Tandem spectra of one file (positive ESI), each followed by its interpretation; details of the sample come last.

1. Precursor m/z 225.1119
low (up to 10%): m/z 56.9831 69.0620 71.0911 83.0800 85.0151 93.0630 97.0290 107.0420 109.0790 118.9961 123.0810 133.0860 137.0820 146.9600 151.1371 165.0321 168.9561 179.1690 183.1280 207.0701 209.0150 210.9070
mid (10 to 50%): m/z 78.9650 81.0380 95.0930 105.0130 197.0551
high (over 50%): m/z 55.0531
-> Composition C12H17O4+; not identified further. A better scan would help confirm this. RT 745 s.

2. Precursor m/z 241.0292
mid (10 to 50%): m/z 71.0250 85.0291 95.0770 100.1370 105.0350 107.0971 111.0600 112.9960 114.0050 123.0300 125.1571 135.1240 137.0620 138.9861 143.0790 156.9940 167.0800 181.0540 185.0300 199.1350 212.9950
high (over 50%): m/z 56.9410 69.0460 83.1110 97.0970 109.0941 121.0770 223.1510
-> Tentative composition C12H10NaO2S+. This ion alone may not settle the call. Some main peaks are unassigned, so the spectrum may be mixed. RT 745 s.

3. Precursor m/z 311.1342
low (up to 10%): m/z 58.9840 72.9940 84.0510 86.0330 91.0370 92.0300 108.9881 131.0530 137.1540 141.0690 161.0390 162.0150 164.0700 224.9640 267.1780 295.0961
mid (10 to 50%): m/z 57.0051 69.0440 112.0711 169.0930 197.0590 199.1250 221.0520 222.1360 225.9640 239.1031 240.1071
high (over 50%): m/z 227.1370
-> Reads as siloxane background ion. A better scan would help confirm this. RT 745 s.

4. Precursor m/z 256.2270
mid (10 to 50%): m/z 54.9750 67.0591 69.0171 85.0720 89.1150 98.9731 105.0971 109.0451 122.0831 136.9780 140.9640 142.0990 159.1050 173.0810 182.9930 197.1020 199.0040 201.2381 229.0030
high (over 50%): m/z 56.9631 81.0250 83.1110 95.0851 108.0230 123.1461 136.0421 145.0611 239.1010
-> Tentative composition C15H30NO2+. Some main peaks are unassigned, so the spectrum may be mixed. RT 746 s.

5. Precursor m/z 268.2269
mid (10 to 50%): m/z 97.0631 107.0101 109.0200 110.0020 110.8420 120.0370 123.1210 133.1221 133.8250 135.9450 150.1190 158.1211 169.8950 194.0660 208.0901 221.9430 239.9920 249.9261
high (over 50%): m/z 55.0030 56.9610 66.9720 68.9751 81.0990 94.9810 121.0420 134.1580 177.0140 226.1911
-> Tentative composition C16H30NO2+. Some main peaks are unassigned, so the spectrum may be mixed. RT 746 s.

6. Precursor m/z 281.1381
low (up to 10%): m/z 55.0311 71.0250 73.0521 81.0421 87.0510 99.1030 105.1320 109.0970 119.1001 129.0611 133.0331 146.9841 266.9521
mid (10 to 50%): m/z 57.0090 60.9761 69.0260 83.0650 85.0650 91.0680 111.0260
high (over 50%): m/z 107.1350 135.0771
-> Composition C15H21O5+; not identified further. A better scan would help confirm this. Some main peaks are unassigned, so the spectrum may be mixed. RT 747 s.

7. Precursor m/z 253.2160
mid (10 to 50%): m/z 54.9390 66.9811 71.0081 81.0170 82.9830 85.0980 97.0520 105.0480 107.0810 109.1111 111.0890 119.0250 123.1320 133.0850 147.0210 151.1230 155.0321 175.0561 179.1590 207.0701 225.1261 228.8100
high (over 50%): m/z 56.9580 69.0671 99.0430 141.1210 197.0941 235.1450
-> Tentative composition C16H29O2+. Some main peaks are unassigned, so the spectrum may be mixed. RT 747 s.

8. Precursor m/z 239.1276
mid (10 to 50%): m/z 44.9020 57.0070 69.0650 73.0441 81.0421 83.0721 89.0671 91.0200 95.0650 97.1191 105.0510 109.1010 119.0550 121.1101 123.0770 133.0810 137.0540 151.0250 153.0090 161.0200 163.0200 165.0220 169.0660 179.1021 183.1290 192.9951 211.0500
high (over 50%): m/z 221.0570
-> Tentative composition C13H19O4+. This ion alone may not settle the call. Some main peaks are unassigned, so the spectrum may be mixed. RT 747 s.

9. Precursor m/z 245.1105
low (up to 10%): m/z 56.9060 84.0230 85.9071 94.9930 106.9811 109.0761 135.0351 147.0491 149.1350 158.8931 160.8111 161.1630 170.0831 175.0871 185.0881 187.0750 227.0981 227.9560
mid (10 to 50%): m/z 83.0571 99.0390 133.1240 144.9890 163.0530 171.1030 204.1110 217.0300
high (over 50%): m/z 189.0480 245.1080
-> Neutral losses: C4H8 to 189.0480, C6H10O5 to 83.0571. RT 748 s.

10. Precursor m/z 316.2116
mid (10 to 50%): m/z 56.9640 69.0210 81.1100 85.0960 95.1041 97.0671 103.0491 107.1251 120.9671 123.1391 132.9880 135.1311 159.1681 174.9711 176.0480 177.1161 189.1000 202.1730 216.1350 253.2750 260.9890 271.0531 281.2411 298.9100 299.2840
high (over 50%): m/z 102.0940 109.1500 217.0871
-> Composition C16H30NO5+; not identified further. A better scan would help confirm this. Some main peaks are unassigned, so the spectrum may be mixed. RT 748 s.

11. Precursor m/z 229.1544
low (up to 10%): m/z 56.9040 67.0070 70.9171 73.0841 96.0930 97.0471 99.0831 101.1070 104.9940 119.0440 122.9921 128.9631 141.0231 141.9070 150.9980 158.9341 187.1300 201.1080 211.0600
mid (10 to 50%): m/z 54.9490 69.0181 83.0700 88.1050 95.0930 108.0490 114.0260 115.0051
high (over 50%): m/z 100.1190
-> Tentative composition C11H21N2O3+. A better scan would help confirm this. Some main peaks are unassigned, so the spectrum may be mixed. RT 748 s.

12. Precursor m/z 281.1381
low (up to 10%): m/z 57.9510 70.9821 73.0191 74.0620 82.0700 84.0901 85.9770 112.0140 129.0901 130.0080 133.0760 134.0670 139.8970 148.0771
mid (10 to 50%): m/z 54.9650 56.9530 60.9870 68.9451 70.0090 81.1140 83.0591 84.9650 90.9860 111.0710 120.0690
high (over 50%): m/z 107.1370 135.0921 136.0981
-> Composition C15H21O5+; not identified further. A better scan would help confirm this. Some main peaks are unassigned, so the spectrum may be mixed. RT 748 s.

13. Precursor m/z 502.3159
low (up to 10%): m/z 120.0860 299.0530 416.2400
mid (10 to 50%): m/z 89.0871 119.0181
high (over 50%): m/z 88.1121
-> Tentative formulas, best first: C29H44NO6+ 0.14. RT 748 s.

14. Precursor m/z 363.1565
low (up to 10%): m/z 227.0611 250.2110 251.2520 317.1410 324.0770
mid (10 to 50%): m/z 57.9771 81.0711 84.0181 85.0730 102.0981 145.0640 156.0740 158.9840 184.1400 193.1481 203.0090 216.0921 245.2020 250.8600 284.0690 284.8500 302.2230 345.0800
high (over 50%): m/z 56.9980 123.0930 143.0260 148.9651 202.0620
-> Tentative composition C21H24NaO4+. This ion alone may not settle the call. RT 748 s.

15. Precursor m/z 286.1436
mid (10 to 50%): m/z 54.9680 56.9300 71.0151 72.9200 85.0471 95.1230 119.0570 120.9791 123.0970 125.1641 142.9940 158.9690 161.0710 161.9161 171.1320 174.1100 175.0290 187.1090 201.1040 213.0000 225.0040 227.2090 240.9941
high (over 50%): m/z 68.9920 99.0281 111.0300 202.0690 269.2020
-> Composition C17H20NO3+; not identified further. A better scan would help confirm this. Some main peaks are unassigned, so the spectrum may be mixed. RT 749 s.

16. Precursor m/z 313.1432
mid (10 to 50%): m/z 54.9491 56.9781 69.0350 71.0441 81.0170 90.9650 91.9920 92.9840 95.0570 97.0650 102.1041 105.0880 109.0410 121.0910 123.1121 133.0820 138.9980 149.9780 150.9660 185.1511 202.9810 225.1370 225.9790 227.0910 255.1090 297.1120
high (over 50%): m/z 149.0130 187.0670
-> Unassigned. RT 749 s.

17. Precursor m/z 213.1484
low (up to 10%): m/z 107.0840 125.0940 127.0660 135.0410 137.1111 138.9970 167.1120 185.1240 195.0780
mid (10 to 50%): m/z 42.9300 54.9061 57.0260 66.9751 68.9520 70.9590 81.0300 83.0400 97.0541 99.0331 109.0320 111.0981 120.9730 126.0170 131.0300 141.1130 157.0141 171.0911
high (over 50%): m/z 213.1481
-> Unassigned. RT 749 s.

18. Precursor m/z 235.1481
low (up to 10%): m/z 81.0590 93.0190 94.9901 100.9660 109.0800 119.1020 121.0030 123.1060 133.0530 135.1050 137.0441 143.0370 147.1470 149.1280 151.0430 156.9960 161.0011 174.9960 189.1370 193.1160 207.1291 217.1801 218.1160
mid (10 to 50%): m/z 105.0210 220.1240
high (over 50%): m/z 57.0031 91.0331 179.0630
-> Tentative composition C18H19+. A better scan would help confirm this. Some main peaks are unassigned, so the spectrum may be mixed. RT 750 s.

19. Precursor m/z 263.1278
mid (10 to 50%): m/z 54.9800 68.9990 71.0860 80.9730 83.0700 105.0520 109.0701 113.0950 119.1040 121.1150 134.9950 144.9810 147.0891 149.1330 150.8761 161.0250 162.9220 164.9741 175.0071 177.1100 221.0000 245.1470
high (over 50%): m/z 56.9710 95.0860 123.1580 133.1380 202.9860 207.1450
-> Tentative composition C15H19O4+. Some main peaks are unassigned, so the spectrum may be mixed. RT 750 s.

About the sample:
Organism or sample type: Homo sapiens
MS platform: Orbitrap Eclipse
This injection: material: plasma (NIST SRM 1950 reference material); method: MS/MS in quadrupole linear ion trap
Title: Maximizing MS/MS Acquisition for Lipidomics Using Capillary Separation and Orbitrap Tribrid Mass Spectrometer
Keywords: lipidomics, nanoLC, tribrid instrument
Accession: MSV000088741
